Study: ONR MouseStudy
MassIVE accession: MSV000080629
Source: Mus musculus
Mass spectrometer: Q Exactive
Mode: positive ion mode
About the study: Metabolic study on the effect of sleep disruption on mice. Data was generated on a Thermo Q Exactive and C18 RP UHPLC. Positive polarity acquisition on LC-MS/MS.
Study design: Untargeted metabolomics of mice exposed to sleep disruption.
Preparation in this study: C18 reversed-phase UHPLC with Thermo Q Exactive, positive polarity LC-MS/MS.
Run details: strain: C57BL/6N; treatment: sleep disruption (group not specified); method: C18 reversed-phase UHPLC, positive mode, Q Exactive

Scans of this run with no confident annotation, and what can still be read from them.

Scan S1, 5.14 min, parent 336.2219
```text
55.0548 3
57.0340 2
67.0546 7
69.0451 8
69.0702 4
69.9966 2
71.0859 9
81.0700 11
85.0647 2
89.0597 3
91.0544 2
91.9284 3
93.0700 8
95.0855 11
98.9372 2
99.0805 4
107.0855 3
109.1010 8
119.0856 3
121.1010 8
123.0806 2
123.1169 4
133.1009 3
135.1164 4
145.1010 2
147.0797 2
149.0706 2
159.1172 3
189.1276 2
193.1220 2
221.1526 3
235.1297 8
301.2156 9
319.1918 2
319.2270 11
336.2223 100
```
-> Small ions: 159.1172 C12H15+, 145.1010 C11H13+, 135.1164 C10H15+, 133.1009 C10H13+, 123.1169 C9H15+, 121.1010 C9H13+, 119.0856 C9H11+, 109.1010 C8H13+, 107.0855 C8H11+, 95.0855 C7H11+, 93.0700 C7H9+, 91.0544 C7H7+, 89.0597 C4H9O2+, 81.0700 C6H9+, 71.0859 C5H11+, 69.0702 C5H9+, 69.0451 C3H5N2+, 67.0546 C5H7+, 57.0340 C3H5O+, 55.0548 C4H7+. Possible markers: 91.0544 (benzyl or tropylium), 89.0597 (polyethylene glycol unit). No confident formula. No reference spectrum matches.

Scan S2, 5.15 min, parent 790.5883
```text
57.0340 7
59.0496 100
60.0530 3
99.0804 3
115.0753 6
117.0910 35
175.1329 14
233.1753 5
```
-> [M+NH4]+ of C39H80O14, probably CC(O)COC(C)COC(C)COC(C)COC(C)COC(C)COC(C)COC(C)COC(C)COC(C)COC(C)COC(C)COC(C)CO.
Ranked candidates for C39H80O14 [M+NH4]+: CC(O)COC(C)COC(C)COC(C)COC(C)COC(C)COC(C)COC(C)COC(C)COC(C)COC(C)COC(C)COC(C)CO 77%; something else 23%
Annotated peaks: 233.1753 = C12H25O4+; 175.1329 = C9H19O3+; 117.0910 = C6H13O2+; 115.0753 = C6H11O2+; 59.0496 = C3H7O+; 57.0340 = C3H5O+

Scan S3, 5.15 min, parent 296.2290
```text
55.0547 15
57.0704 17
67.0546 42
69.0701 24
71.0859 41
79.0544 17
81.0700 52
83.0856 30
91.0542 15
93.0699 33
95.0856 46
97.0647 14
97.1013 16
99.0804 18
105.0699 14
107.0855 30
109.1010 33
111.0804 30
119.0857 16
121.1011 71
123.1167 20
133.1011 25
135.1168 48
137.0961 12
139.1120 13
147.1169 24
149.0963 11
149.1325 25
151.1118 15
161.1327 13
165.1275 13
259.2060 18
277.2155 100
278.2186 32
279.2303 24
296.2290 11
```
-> Composition C18H31O3+; not identified further. The selected precursor is its M+1 isotope peak.

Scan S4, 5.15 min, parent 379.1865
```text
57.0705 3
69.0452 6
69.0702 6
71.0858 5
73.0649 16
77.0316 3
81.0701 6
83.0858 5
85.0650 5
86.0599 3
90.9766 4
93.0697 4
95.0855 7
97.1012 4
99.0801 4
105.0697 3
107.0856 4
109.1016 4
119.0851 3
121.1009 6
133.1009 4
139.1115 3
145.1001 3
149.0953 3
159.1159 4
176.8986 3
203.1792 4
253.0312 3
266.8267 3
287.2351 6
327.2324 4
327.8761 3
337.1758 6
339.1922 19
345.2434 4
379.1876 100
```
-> Ion formula probably C22H28NaO4+. This scan alone may not settle the call.
Annotated peaks: 379.1876 = C22H28NaO4+ (precursor); 337.1758 = C20H26NaO3+ (C2H2O lost); 203.1792 = C15H23+; 159.1159 = C12H15+; 149.0953 = C10H13O+; 145.1001 = C11H13+; 139.1115 = C9H15O+; 133.1009 = C10H13+; 121.1009 = C9H13+; 119.0851 = C9H11+; 109.1016 = C8H13+; 107.0856 = C8H11+; 105.0697 = C8H9+; 99.0801 = C6H11O+; 97.1012 = C7H13+; 95.0855 = C7H11+; 93.0697 = C7H9+; 85.0650 = C5H9O+; 83.0858 = C6H11+; 81.0701 = C6H9+; 73.0649 = C4H9O+; 71.0858 = C5H11+; 69.0702 = C5H9+; 57.0705 = C4H9+

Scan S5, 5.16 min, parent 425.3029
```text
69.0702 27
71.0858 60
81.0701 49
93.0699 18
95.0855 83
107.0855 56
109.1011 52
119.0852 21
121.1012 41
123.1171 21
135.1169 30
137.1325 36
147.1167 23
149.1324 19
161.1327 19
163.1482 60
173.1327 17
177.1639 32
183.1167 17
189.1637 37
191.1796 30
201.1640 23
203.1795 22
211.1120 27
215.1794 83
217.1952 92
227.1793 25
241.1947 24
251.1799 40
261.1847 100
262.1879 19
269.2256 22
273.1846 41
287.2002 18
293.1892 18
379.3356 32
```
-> Ion formula probably C26H42NaO3+.
Annotated peaks: 293.1892 = C19H26NaO+; 287.2002 = C19H27O2+; 273.1846 = C18H25O2+; 261.1847 = C17H25O2+; 241.1947 = C18H25+; 227.1793 = C17H23+; 217.1952 = C16H25+; 215.1794 = C16H23+; 211.1120 = C15H15O+; 203.1795 = C15H23+; 201.1640 = C15H21+; 191.1796 = C14H23+; 189.1637 = C14H21+; 183.1167 = C14H15+; 177.1639 = C13H21+; 173.1327 = C13H17+; 163.1482 = C12H19+; 161.1327 = C12H17+; 149.1324 = C11H17+; 147.1167 = C11H15+; 137.1325 = C10H17+; 135.1169 = C10H15+; 123.1171 = C9H15+; 121.1012 = C9H13+; 119.0852 = C9H11+; 109.1011 = C8H13+; 107.0855 = C8H11+; 95.0855 = C7H11+; 93.0699 = C7H9+; 81.0701 = C6H9+; 71.0858 = C5H11+; 69.0702 = C5H9+

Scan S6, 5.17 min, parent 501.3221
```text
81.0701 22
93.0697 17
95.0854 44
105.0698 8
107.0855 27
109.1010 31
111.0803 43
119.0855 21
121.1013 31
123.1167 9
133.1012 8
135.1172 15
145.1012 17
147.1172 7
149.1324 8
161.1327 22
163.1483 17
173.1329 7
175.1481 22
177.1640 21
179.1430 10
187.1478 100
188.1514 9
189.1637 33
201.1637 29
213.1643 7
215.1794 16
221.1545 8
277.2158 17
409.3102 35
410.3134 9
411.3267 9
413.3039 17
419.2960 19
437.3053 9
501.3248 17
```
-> Ion C30H45O6+, likely [M+H]+ of C30H44O6; structure open. Class: Prenol lipids.
Annotated peaks: 501.3248 = C30H45O6+ (precursor); 437.3053 = C29H41O3+ (CH2O2 + H2O lost); 419.2960 = C29H39O2+ (CH6O4 lost); 413.3039 = C27H41O3+ (C3H4O3 lost); 411.3267 = C28H43O2+ (C2H2O4 lost); 409.3102 = C28H41O2+ (C2H4O4 lost); 277.2158 = C18H29O2+; 221.1545 = C14H21O2+; 215.1794 = C16H23+; 213.1643 = C16H21+; 201.1637 = C15H21+; 189.1637 = C14H21+; 187.1478 = C14H19+; 179.1430 = C12H19O+; 177.1640 = C13H21+; 175.1481 = C13H19+; 173.1329 = C13H17+; 163.1483 = C12H19+; 161.1327 = C12H17+; 149.1324 = C11H17+; 147.1172 = C11H15+; 145.1012 = C11H13+; 135.1172 = C10H15+; 133.1012 = C10H13+; 123.1167 = C9H15+; 121.1013 = C9H13+; 119.0855 = C9H11+; 111.0803 = C7H11O+; 109.1010 = C8H13+; 107.0855 = C8H11+; 105.0698 = C8H9+; 95.0854 = C7H11+; 93.0697 = C7H9+; 81.0701 = C6H9+
